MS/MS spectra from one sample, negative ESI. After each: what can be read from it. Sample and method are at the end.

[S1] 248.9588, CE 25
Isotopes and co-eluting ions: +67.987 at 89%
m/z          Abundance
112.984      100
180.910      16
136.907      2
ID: Likely inorganic or metal-containing ion. A better scan would help confirm this. Confidence 0.78. Retention time: 598 s.

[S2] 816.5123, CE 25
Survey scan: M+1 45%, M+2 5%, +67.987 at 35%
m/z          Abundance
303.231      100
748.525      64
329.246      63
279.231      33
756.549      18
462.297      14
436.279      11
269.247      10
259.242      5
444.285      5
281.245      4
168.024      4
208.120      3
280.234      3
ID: Probably PE O-38:6, C43H76NO7P, as [M-H+HCOONa]-. Another ion of the same compound would help confirm this. Confidence 0.88. Retention time: 598 s.
Peak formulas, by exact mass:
259.242 C19H31-
269.247 C17H33O2-
279.231 C18H31O2-
281.245 C16H34NaO2-
303.231 C20H31O2-
329.246 C22H33O2-
748.525 C43H75NO7P- (loss of CHNaO2)

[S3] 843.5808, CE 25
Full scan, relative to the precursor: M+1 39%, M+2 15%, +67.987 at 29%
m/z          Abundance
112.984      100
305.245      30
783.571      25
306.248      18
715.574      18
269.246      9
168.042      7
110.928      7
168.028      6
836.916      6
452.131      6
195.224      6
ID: Best ion formula, uncertain: C43H85N2NaO10P-. Another ion of the same compound would help confirm this. Confidence 0.66. Retention time: 604 s.
Peak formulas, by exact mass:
112.984 C2H2NaO4-
269.246 C17H33O2-
305.245 C20H33O2-

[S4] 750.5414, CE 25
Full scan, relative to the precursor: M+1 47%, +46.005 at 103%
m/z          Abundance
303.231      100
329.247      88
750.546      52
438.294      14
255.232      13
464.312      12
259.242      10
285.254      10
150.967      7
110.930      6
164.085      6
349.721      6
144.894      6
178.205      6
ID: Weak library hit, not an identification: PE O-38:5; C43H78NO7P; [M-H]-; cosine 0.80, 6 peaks. Retention time: 610 s.

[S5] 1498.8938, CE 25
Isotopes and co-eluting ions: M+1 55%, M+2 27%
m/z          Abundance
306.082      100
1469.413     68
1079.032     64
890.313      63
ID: Best ion formula, uncertain: C73H132N3O28-. Another ion of the same compound would help confirm this. Retention time: 615 s.

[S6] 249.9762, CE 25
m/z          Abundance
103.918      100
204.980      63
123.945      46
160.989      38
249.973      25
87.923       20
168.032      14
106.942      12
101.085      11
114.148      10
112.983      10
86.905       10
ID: Likely inorganic or metal-containing ion. Confidence 0.80. Retention time: 616 s.

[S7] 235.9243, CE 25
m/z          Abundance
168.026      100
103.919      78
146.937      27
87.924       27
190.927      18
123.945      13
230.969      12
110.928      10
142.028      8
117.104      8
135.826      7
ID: Likely inorganic or metal-containing ion. Confidence 0.80. Retention time: 619 s.

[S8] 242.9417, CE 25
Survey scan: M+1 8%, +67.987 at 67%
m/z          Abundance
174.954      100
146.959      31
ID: Likely inorganic or metal-containing ion. Confidence 0.80. Retention time: 619 s.

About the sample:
Source: Mus musculus
Instrument: Thermo Q Exactive Plus Orbitrap
Material: liver
Time: 16 weeks
Treatment: normal diet
Method: negative mode, reversed phase C18
Genotype: LBP overexpression knock-in (LBP KI/KI)
Run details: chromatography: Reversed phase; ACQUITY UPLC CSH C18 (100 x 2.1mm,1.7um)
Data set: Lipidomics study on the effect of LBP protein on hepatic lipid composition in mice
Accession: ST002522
